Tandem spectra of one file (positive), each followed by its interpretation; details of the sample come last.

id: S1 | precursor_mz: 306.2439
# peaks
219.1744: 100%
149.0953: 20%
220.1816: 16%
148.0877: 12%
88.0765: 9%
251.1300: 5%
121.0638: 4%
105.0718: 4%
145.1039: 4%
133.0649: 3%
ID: Candidate ion formulas, none certain: C19H32NO2+, score 0.62. Top candidate: [M+H]+ of C19H31NO2. If C19H32NO2+: fragments: 219.1744 C15H23O+, 88.0765 C4H10NO+. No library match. RT 5.4 min.

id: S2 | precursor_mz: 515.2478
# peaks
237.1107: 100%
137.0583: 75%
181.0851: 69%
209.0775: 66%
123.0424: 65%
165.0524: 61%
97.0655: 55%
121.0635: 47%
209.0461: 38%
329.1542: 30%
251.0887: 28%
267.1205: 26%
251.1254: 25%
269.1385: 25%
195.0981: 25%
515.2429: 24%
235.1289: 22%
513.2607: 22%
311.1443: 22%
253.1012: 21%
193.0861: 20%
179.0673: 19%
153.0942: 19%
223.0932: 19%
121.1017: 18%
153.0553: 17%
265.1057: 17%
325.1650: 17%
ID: Ion formula probably C21H35N6O9+. The call may need more than this one scan. Estimated probability 0.77. RT 7.5 min.
Peaks: 515.2429: C21H35N6O9+ (precursor) | 325.1650: C17H25O6+ | 269.1385: C14H21O5+ | 265.1057: C10H13N6O3+ | 237.1107: C9H13N6O2+ | 235.1289: C9H19N2O5+ | 223.0932: C7H15N2O6+ | 195.0981: C6H15N2O5+ | 193.0861: C11H13O3+ | 181.0851: C8H11N3O2+• | 153.0553: C8H9O3+ | 121.1017: C9H13+ | 121.0635: C6H7N3+• | 97.0655: C6H9O+

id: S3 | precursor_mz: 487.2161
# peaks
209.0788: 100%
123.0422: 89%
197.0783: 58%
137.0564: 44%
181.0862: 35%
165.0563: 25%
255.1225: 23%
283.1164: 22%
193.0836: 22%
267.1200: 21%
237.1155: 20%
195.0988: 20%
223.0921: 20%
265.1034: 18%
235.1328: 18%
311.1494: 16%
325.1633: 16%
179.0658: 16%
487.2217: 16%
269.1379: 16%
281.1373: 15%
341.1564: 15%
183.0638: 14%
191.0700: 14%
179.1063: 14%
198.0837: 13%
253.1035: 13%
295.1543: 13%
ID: Losses from the precursor: C6H10O5 to 325.1633. No formula scored well. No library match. RT 12.6 min.

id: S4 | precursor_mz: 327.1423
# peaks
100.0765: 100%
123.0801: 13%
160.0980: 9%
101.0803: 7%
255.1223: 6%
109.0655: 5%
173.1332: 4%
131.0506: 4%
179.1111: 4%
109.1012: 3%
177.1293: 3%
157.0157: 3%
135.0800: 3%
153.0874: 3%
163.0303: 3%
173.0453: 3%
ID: Small ions: 160.0980 C7H14NO3+, 100.0765 C5H10NO+. No formula scored well. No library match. RT 6.7 min.

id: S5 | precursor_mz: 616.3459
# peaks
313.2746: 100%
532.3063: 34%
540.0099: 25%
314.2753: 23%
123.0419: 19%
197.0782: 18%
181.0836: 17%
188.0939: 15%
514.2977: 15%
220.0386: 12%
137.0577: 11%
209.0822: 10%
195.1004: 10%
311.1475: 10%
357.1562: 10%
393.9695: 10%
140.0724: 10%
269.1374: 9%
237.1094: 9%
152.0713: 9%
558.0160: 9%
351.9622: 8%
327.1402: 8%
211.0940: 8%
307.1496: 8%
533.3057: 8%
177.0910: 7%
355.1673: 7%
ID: Ion C27H55NO12P+, likely [M+H]+ of C27H54NO12P; structure open. This scan alone may not settle the call. Estimated probability 0.85. RT 6.8 min.
Peaks: 532.3063: C26H47NO8P+ | 327.1402: C23H19O2+ | 313.2746: C19H37O3+ | 307.1496: C24H19+ | 220.0386: C7H11NO5P+ | 177.0910: C11H13O2+ | 152.0713: C8H10NO2+
Structure candidates for C27H54NO12P [M+H]+, most likely first: CCCCCCCCCCCCCCCC(=O)OCC(O)COP(=O)(O)OCCNCC1(O)OCC(O)C(O)C1O (0.37) | CCCCCCCCCCCCCCCC(=O)OC(CO)COP(=O)(O)OCCNCC1(O)OCC(O)C(O)C1O (0.12) | not listed (0.51)

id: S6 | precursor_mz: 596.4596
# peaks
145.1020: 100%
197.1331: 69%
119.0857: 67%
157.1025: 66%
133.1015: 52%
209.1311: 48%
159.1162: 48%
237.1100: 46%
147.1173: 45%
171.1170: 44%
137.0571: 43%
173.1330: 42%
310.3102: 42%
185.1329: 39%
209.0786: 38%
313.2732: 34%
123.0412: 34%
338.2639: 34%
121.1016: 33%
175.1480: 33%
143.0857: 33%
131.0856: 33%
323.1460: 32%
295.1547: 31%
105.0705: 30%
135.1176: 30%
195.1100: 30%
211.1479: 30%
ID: Small ions: 173.1330 C13H17+, 171.1170 C13H15+, 147.1173 C11H15+, 145.1020 C11H13+, 143.0857 C11H11+, 135.1176 C10H15+, 133.1015 C10H13+, 131.0856 C10H11+, 121.1016 C9H13+, 119.0857 C9H11+, 105.0705 C8H9+. No formula scored well. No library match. RT 10.6 min.

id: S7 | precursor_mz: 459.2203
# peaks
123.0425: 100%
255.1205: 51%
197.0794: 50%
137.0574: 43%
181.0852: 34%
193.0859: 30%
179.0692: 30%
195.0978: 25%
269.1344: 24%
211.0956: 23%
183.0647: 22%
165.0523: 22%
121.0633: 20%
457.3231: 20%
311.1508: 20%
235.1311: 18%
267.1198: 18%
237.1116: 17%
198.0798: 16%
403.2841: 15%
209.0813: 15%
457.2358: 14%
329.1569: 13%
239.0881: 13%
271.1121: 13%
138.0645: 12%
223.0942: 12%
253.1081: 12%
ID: Ion formula probably C20H36NaO10+. Another ion of the same compound would help confirm this. Estimated probability 0.50. RT 12.5 min.
Peaks: 255.1205: C11H20NaO5+ | 237.1116: C11H18NaO4+ | 235.1311: C12H20NaO3+ | 223.0942: C10H16NaO4+ | 211.0956: C9H16NaO4+ | 197.0794: C8H14NaO4+ | 193.0859: C11H13O3+ | 181.0852: C8H14NaO3+ | 179.0692: C8H12NaO3+ | 165.0523: C7H10NaO3+ | 121.0633: C6H10NaO+

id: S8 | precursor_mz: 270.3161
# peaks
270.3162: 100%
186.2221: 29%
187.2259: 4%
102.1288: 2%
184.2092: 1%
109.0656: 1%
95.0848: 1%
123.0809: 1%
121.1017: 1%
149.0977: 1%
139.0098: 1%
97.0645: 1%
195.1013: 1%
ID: Ion formula C18H40N+; adduct and structure open. This scan alone may not settle the call. Estimated probability 0.96. RT 6.7 min.
Peaks: 270.3162: C18H40N+ (precursor) | 186.2221: C12H28N+ | 102.1288: C6H16N+

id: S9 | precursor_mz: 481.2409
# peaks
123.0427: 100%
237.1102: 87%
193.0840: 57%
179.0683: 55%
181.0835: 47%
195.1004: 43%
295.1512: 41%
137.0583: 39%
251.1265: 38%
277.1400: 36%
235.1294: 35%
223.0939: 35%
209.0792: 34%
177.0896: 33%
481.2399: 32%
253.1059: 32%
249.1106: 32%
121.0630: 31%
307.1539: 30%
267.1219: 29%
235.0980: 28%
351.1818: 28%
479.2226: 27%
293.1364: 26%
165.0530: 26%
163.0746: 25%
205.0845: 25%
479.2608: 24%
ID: Ion formula probably C23H38NaO9+. This scan alone may not settle the call. Estimated probability 0.74. RT 12.8 min.
Peaks: 481.2399: C23H38NaO9+ (precursor) | 351.1818: C19H27O6+ | 307.1539: C15H24NaO5+ | 293.1364: C14H22NaO5+ | 267.1219: C12H20NaO5+ | 253.1059: C11H18NaO5+ | 251.1265: C12H20NaO4+ | 249.1106: C12H18NaO4+ | 237.1102: C11H18NaO4+ | 235.0980: C13H15O4+ | 205.0845: C10H14NaO3+ | 195.1004: C9H16NaO3+ | 193.0840: C9H14NaO3+ | 181.0835: C8H14NaO3+ | 179.0683: C8H12NaO3+ | 177.0896: C9H14NaO2+ | 165.0530: C7H10NaO3+ | 121.0630: C6H10NaO+

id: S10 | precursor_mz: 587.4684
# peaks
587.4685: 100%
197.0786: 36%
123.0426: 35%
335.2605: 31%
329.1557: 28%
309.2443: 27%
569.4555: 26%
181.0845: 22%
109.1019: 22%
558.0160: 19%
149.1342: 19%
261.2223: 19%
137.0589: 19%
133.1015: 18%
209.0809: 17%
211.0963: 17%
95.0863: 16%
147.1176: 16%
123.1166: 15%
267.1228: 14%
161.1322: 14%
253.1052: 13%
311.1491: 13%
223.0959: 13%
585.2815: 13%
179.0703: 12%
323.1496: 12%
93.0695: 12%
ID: Small ions: 147.1176 C11H15+, 133.1015 C10H13+, 109.1019 C8H13+, 95.0863 C7H11+. No formula scored well. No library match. RT 9.4 min.

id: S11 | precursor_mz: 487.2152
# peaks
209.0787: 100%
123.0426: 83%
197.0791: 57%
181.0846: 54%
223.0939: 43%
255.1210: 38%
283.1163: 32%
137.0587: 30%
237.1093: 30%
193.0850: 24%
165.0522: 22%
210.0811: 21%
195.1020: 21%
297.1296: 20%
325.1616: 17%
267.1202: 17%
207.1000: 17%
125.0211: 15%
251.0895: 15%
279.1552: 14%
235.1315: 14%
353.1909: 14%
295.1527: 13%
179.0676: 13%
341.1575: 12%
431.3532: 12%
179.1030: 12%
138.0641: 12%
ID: Losses from the precursor: C6H10O4 to 341.1575, C6H10O5 to 325.1616. No formula scored well. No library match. RT 13.0 min.

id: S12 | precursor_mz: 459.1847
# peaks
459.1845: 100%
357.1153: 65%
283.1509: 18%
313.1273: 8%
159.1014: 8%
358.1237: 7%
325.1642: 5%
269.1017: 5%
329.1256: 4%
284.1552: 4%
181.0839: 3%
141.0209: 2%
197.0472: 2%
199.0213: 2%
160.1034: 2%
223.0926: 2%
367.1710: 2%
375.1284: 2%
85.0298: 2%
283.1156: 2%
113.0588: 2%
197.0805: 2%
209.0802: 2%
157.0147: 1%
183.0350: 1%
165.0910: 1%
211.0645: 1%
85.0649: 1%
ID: Ion C19H32NaO11+, likely [M+Na]+ of C19H32O11; structure open. RT 5.0 min.

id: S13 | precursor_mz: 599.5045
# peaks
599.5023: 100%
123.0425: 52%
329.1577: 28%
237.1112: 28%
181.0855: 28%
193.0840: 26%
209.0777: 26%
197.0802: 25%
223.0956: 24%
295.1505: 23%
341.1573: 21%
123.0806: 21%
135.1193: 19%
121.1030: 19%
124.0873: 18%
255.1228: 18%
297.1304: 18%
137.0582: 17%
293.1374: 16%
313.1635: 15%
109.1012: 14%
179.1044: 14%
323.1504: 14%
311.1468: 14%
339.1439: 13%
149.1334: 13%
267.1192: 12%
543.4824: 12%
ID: Ion formula probably C39H67O4+. RT 10.2 min.

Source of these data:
Source given for the study: food metagenome
Mass spectrometer: maXis
Preparation in this study: Ethanol extraction; C18 reversed-phase UHPLC; Bruker maXis Impact QTOF, positive polarity, LC-MS and LC-MS/MS.
Study design: Untargeted metabolomics of food samples from an Amazonian community along an urbanization gradient, compared with foods from a New York setting. Foods were extracted in ethanol and profiled by LC-MS/MS; no intervention design.
Food: Plantain
Method: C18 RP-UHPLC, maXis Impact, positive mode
Material: food
Setting: Amazon food
Extract: ethanol
Data set: UrbanizationGradient Foods
